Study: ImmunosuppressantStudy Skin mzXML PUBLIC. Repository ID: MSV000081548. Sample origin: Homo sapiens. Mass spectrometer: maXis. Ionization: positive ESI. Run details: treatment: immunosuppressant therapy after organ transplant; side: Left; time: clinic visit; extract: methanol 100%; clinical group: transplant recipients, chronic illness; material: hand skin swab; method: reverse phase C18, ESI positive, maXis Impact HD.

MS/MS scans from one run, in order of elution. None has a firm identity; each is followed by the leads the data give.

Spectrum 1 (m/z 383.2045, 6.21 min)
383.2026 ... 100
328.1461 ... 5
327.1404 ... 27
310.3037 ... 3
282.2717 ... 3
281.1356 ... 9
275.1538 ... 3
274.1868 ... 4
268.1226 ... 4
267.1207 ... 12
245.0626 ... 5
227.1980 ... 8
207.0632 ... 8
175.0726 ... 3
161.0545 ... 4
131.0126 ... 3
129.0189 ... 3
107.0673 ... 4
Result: Tentatively Tributyl citrate, CCCCOC(=O)CC(O)(CC(=O)OCCCC)C(=O)OCCCC (C18H32O7, [M+Na]+).

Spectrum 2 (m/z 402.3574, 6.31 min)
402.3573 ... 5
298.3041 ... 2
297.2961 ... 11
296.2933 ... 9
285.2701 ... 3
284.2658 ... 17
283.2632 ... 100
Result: [M]+ of C23H48NO4; a weak lead is 2-hexadecanoyloxyethyl-bis(2-hydroxyethyl)-methylazanium, CCCCCCCCCCCCCCCC(=O)OCC[N+](C)(CCO)CCO or something close to it.
Structure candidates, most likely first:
2-hexadecanoyloxyethyl-bis(2-hydroxyethyl)-methylazanium, CCCCCCCCCCCCCCCC(=O)OCC[N+](C)(CCO)CCO as [M]+: 0.69
2-[2-[2-(methylamino)ethoxy]ethoxy]ethyl hexadecanoate, CCCCCCCCCCCCCCCC(=O)OCCOCCOCCNC as [M+H]+: 0.03
something else: 0.28
Peaks:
283.2632 C18H35O2+ (C5H13NO2 lost)
296.2933 C19H38NO+ (C4H10O3 lost)
402.3573 C23H48NO4+ (precursor)

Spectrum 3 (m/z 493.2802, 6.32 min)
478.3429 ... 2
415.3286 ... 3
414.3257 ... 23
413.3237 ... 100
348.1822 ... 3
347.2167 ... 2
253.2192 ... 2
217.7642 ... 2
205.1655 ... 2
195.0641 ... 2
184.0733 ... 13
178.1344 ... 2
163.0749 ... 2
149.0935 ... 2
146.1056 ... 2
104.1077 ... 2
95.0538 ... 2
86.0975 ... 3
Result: Likely formula C22H46O8S ([M+Na]+, ion C22H46NaO8S+). Likely class: Organic sulfuric acids and derivatives. This scan alone may not settle the call.
Structure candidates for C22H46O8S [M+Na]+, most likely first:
CCCCCCCCCCCCCCOCCOCCOCCOCCOS(=O)(=O)O: 0.36
something else: 0.64
Peaks:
184.0733 C9H12O4+•
413.3237 C22H46NaO5+ (SO3 lost)

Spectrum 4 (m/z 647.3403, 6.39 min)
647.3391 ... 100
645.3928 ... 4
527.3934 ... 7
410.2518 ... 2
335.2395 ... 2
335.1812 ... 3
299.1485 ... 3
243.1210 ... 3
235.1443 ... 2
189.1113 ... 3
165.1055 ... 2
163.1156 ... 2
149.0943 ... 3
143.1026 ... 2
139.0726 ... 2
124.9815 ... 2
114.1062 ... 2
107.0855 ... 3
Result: Best ion formula, uncertain: C33H52NaO11+.

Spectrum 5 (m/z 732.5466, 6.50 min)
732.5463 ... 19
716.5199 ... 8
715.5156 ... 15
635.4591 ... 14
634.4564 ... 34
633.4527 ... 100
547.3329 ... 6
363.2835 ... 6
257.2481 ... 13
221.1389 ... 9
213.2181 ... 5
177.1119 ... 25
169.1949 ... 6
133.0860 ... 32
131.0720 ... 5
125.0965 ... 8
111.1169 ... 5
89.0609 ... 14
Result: Best ion formula, uncertain: C36H78NO13+.

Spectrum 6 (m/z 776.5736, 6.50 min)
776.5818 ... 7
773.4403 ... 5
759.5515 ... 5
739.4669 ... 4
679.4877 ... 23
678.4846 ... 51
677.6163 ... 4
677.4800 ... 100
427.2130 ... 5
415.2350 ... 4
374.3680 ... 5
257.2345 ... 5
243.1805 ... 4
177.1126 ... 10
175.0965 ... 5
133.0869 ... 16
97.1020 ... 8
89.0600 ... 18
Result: Best ion formula, uncertain: C38H82NO14+. Likely class: Organooxygen compounds. This scan alone may not settle the call.
Peaks:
89.0600 C4H9O2+
97.1020 C7H13+
133.0869 C6H13O3+
175.0965 C8H15O4+
177.1126 C8H17O4+
677.4800 C36H69O11+ (C2H13NO3 lost)
759.5515 C38H79O14+ (NH3 lost)
776.5818 C38H82NO14+ (precursor)

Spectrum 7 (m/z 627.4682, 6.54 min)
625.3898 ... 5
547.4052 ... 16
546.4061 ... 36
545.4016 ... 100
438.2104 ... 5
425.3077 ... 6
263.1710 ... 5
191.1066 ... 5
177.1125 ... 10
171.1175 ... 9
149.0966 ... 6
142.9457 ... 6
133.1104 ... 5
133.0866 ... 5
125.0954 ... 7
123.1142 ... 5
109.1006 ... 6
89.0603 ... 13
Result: Low-mass fragments fit 171.1175 C13H15+, 149.0966 C10H13O+, 133.0866 C6H13O3+, 109.1006 C8H13+, 89.0603 C4H9O2+. No formula scored well. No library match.

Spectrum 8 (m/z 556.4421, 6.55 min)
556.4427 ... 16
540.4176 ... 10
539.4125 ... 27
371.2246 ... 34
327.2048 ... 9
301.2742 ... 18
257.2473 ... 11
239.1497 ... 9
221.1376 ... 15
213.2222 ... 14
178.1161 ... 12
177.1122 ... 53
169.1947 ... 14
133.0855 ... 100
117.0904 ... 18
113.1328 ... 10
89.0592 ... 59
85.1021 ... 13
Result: [M+NH4]+ of C28H58O9; a weak lead is Octaethylene glycol monododecyl ether, CCCCCCCCCCCCOCCOCCOCCOCCOCCOCCOCCOCCO or something close to it. Likely class: Organooxygen compounds.
Structure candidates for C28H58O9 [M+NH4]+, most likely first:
Octaethylene glycol monododecyl ether, CCCCCCCCCCCCOCCOCCOCCOCCOCCOCCOCCOCCO: 0.67
something else: 0.33
Peaks:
85.1021 C6H13+
89.0592 C4H9O2+
113.1328 C8H17+
117.0904 C6H13O2+
133.0855 C6H13O3+
169.1947 C12H25+
177.1122 C8H17O4+
213.2222 C14H29O+
221.1376 C10H21O5+
239.1497 C10H23O6+
257.2473 C16H33O2+
301.2742 C18H37O3+
539.4125 C28H59O9+ (NH3 lost)
556.4427 C28H62NO9+ (precursor)

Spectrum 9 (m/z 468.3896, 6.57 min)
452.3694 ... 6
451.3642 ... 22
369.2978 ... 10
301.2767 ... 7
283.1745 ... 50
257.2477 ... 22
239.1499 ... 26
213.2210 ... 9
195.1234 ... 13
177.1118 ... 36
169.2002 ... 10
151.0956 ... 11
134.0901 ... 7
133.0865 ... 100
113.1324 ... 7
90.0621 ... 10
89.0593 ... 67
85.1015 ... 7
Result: Likely formula C24H50O7 ([M+NH4]+, ion C24H54NO7+). Likely class: Organooxygen compounds.
Structure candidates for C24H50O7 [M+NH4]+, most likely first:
Hexaethylene glycol monododecyl ether, CCCCCCCCCCCCOCCOCCOCCOCCOCCOCCO: 0.38
CCCCCCCCCCC(C)OCCOCCOCCOCCOCCOCCO (in silico): 0.05
something else: 0.57
Peaks:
85.1015 C6H13+
113.1324 C8H17+
151.0956 C6H15O4+
195.1234 C8H19O5+
213.2210 C14H29O+
239.1499 C10H23O6+
257.2477 C16H33O2+
283.1745 C12H27O7+ (C12H27N lost)
369.2978 C22H41O4+ (C2H13NO3 lost)
451.3642 C24H51O7+ (NH3 lost)

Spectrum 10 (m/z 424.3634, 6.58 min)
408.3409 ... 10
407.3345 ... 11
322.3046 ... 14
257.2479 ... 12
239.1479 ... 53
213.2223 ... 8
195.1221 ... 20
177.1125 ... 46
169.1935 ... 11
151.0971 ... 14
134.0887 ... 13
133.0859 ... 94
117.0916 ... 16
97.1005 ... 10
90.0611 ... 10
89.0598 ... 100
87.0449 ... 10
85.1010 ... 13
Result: [M+NH4]+ of C22H46O6; probably Laureth-5, CCCCCCCCCCCCOCCOCCOCCOCCOCCO or a near isomer. Likely class: Organooxygen compounds.
Structure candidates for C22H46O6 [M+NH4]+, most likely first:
Laureth-5, CCCCCCCCCCCCOCCOCCOCCOCCOCCO: 0.78
something else: 0.22
Peaks:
85.1010 C6H13+
87.0449 C4H7O2+
97.1005 C7H13+
117.0916 C6H13O2+
151.0971 C6H15O4+
195.1221 C8H19O5+
213.2223 C14H29O+
239.1479 C10H23O6+ (C12H27N lost)
407.3345 C22H47O6+ (NH3 lost)

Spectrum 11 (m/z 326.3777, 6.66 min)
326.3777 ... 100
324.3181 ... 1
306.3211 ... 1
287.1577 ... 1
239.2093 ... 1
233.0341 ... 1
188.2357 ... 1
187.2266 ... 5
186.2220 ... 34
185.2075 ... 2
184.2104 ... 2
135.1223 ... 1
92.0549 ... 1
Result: [M]+ of C22H48N; probably Didecyl-dimethylammonium, CCCCCCCCCC[N+](C)(C)CCCCCCCCCC or a near isomer. Likely class: Organonitrogen compounds. This scan alone may not settle the call.
Structure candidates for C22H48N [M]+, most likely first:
Didecyl-dimethylammonium, CCCCCCCCCC[N+](C)(C)CCCCCCCCCC: 0.27
something else: 0.73
Peaks:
186.2220 C12H28N+ (C10H20 lost)
326.3777 C22H48N+ (precursor)

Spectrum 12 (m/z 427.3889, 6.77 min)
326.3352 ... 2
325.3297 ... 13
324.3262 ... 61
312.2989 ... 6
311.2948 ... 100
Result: [M+H]+ of C25H50N2O3; a weak lead is carboxymethyl-dimethyl-[3-(octadecanoylamino)propyl]azanium, CCCCCCCCCCCCCCCCCC(=O)NCCC[N+](C)(C)CC(=O)[O-] or something close to it.
Structure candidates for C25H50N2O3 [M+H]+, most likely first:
carboxymethyl-dimethyl-[3-(octadecanoylamino)propyl]azanium, CCCCCCCCCCCCCCCCCC(=O)NCCC[N+](C)(C)CC(=O)[O-]: 0.53
something else: 0.47
Peaks:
311.2948 C20H39O2+ (C5H12N2O lost)
324.3262 C21H42NO+ (C4H9NO2 lost)

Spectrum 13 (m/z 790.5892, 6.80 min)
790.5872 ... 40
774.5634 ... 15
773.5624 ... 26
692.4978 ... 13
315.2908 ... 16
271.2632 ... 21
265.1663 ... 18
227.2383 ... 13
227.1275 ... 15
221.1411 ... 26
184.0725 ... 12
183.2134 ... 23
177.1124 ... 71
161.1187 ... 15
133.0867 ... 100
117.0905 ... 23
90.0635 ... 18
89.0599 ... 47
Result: Best ion formula, uncertain: C39H84NO14+.
Peaks:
89.0599 C4H9O2+
117.0905 C6H13O2+
133.0867 C6H13O3+
177.1124 C8H17O4+
184.0725 C9H12O4+•
221.1411 C13H19NO2+•
227.1275 C12H19O4+
227.2383 C15H31O+
265.1663 C12H25O6+
271.2632 C17H35O2+
315.2908 C19H39O3+
692.4978 C36H70NO11+ (C3H14O3 lost)
773.5624 C39H81O14+ (NH3 lost)
790.5872 C39H84NO14+ (precursor)

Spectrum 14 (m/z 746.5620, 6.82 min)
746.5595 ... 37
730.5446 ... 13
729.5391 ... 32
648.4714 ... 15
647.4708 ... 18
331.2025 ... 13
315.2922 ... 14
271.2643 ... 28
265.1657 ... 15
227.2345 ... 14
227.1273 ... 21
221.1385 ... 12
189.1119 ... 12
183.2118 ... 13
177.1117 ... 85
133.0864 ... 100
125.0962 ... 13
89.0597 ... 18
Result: Likely formula C37H76O13 ([M+NH4]+, ion C37H80NO13+). Likely class: Organooxygen compounds.
Structure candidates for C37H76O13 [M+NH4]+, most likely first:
CCCCCCCCCCCCCOCCOCCOCCOCCOCCOCCOCCOCCOCCOCCOCCOCCO: 0.31
CC(C)CCCCCCCCCCOCCOCCOCCOCCOCCOCCOCCOCCOCCOCCOCCOCCO: 0.10
something else: 0.59
Peaks:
89.0597 C4H9O2+
125.0962 C8H13O+
133.0864 C6H13O3+
177.1117 C8H17O4+
183.2118 C13H27+
189.1119 C9H17O4+
221.1385 C10H21O5+
227.1273 C12H19O4+
265.1657 C12H25O6+
271.2643 C17H35O2+
315.2922 C22H37N+•
647.4708 C35H67O10+ (C2H13NO3 lost)
648.4714 C34H66NO10+ (C3H14O3 lost)
729.5391 C37H77O13+ (NH3 lost)
746.5595 C37H80NO13+ (precursor)

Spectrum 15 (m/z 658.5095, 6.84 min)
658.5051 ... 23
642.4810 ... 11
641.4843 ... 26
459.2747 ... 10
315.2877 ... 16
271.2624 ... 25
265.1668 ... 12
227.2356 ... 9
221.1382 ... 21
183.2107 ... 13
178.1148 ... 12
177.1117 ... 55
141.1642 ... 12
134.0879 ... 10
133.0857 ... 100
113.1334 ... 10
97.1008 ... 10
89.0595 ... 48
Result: [M+NH4]+ of C33H68O11; a weak lead is C13-Alcohol-10-ethoxylate, CCCCCCCCCCCCCOCCOCCOCCOCCOCCOCCOCCOCCOCCOCCO or something close to it. Likely class: Organooxygen compounds.
Structure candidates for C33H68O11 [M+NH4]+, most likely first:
C13-Alcohol-10-ethoxylate, CCCCCCCCCCCCCOCCOCCOCCOCCOCCOCCOCCOCCOCCOCCO: 0.40
CC(C)CCCCCCCCCCOCCOCCOCCOCCOCCOCCOCCOCCOCCOCCO: 0.07
something else: 0.53
Peaks:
89.0595 C4H9O2+
97.1008 C7H13+
113.1334 C8H17+
133.0857 C6H13O3+
141.1642 C10H21+
177.1117 C8H17O4+
183.2107 C13H27+
221.1382 C10H21O5+
227.2356 C15H31O+
265.1668 C15H23NO3+•
271.2624 C17H35O2+
315.2877 C19H39O3+
641.4843 C33H69O11+ (NH3 lost)
642.4810 C32H68NO11+ (CH4 lost)
658.5051 C33H72NO11+ (precursor)

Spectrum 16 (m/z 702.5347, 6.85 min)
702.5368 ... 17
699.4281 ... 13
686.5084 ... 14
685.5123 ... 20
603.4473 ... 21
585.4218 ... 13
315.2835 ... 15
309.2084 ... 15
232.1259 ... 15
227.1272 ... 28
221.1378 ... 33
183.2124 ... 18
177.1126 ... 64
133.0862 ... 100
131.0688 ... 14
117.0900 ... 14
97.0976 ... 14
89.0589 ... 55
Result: Likely formula C35H72O12 ([M+NH4]+, ion C35H76NO12+). Likely class: Organooxygen compounds.
Structure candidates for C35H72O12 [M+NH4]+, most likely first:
CCCCCCCCCCCCCOCCOCCOCCOCCOCCOCCOCCOCCOCCOCCOCCO: 0.21
CC(C)CCCCCCCCCCOCCOCCOCCOCCOCCOCCOCCOCCOCCOCCOCCO: 0.04
something else: 0.75
Peaks:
89.0589 C4H9O2+
133.0862 C6H13O3+
177.1126 C8H17O4+
221.1378 C10H21O5+
227.1272 C12H19O4+
232.1259 C18H16+•
309.2084 C21H27NO+•
585.4218 C29H61O11+ (C6H15NO lost)
603.4473 C33H63O9+ (C2H13NO3 lost)
685.5123 C35H73O12+ (NH3 lost)
686.5084 C34H72NO12+ (CH4 lost)
702.5368 C35H76NO12+ (precursor)

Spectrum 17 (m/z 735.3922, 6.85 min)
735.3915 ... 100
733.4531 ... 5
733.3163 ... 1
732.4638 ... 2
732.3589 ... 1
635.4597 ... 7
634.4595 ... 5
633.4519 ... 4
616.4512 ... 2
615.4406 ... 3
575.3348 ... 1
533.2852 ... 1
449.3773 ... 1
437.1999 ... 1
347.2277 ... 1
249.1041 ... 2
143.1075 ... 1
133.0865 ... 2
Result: Low-mass fragments fit 143.1075 C8H15O2+, 133.0865 C6H13O3+. No formula scored well. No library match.

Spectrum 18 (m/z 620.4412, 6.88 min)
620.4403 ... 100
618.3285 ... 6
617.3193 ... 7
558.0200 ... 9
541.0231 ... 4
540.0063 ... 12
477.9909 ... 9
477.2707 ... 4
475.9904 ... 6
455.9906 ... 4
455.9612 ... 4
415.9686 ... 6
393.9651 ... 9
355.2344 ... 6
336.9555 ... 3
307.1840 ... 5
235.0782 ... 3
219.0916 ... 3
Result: No formula scored well. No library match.

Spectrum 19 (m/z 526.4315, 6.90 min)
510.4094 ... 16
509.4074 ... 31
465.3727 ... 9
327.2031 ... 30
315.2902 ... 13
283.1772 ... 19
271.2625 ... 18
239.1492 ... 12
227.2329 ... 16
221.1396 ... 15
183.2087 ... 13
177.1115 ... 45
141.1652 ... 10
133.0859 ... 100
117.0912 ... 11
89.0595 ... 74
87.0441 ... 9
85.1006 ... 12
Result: Best ion formula, uncertain: C27H60NO8+. This scan alone may not settle the call.
Peaks:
85.1006 C6H13+
87.0441 C4H7O2+
117.0912 C6H13O2+
239.1492 C10H23O6+
271.2625 C17H35O2+
327.2031 C14H31O8+ (C13H29N lost)
509.4074 C27H57O8+ (NH3 lost)

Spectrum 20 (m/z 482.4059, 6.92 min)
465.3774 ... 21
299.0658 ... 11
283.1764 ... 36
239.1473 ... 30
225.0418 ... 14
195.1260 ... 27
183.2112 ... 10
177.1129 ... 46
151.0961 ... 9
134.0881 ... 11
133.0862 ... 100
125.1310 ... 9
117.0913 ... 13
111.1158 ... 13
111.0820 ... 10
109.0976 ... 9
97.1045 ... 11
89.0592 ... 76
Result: The ion is C25H56NO7+. Likely class: Organooxygen compounds. This scan alone may not settle the call.
Peaks:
117.0913 C6H13O2+
151.0961 C6H15O4+
183.2112 C13H27+
195.1260 C11H17NO2+•
283.1764 C12H27O7+ (C13H29N lost)
465.3774 C25H53O7+ (NH3 lost)

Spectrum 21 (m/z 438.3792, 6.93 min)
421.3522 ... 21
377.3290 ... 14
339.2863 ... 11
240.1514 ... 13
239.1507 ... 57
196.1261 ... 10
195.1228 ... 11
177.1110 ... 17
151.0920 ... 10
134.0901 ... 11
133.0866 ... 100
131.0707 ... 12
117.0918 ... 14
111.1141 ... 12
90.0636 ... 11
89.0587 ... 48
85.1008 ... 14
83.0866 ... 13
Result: Likely formula C23H48O6 ([M+NH4]+, ion C23H52NO6+). Likely class: Organooxygen compounds.
Structure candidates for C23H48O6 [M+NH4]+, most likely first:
2-[2-[2-[2-(2-tridecoxyethoxy)ethoxy]ethoxy]ethoxy]ethanol, CCCCCCCCCCCCCOCCOCCOCCOCCOCCO: 0.38
CCCCCCCC(CCCCC)OCCOCCOCCOCCOCCO: 0.03
something else: 0.59
Peaks:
83.0866 C6H11+
85.1008 C6H13+
117.0918 C6H13O2+
131.0707 C6H11O3+
195.1228 C8H19O5+
421.3522 C23H49O6+ (NH3 lost)

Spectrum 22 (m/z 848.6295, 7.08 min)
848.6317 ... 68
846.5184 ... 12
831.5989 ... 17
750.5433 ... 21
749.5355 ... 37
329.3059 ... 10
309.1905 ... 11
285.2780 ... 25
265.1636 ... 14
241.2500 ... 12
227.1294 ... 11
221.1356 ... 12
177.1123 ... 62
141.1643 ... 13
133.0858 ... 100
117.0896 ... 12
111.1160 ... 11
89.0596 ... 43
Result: [M+NH4]+ of C42H86O15; probably CCCCCCCCCCCCCCOCCOCCOCCOCCOCCOCCOCCOCCOCCOCCOCCOCCOCCOCCO or a near isomer. Likely class: Organooxygen compounds.
Structure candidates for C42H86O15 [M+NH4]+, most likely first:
CCCCCCCCCCCCCCOCCOCCOCCOCCOCCOCCOCCOCCOCCOCCOCCOCCOCCOCCO: 0.71
something else: 0.29
Peaks:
89.0596 C4H9O2+
111.1160 C8H15+
133.0858 C6H13O3+
141.1643 C10H21+
177.1123 C8H17O4+
227.1294 C12H19O4+
265.1636 C12H25O6+
285.2780 C18H37O2+
309.1905 C14H29O7+
329.3059 C20H41O3+
831.5989 C42H87O15+ (NH3 lost)
848.6317 C42H90NO15+ (precursor)

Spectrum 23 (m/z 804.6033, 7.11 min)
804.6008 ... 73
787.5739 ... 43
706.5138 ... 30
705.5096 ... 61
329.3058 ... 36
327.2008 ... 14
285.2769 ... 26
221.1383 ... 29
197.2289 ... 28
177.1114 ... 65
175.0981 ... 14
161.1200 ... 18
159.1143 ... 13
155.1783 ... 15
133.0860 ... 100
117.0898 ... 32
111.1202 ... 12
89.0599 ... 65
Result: Best ion formula, uncertain: C40H86NO14+.
Peaks:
89.0599 C4H9O2+
133.0860 C6H13O3+
161.1200 C11H15N+•
175.0981 C11H13NO+•
177.1114 C8H17O4+
221.1383 C10H21O5+
327.2008 C14H31O8+
329.3058 C20H41O3+
787.5739 C40H83O14+ (NH3 lost)
804.6008 C40H86NO14+ (precursor)

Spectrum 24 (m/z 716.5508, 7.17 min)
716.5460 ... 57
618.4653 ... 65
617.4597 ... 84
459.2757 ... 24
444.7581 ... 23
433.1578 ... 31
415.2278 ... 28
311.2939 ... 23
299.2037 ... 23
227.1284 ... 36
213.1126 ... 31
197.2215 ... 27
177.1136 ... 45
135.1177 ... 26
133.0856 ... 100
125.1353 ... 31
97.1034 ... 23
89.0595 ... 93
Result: Low-mass fragments fit 135.1177 C10H15+, 89.0595 C4H9O2+. No formula scored well. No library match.

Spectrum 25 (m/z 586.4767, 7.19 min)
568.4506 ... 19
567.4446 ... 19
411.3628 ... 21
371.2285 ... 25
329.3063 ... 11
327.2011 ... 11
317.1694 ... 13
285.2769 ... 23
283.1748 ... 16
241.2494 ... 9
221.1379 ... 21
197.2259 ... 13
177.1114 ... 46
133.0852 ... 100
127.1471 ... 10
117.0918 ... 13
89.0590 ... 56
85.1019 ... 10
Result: Low-mass fragments fit 117.0918 C6H13O2+, 89.0590 C4H9O2+, 85.1019 C6H13+. No formula scored well. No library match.
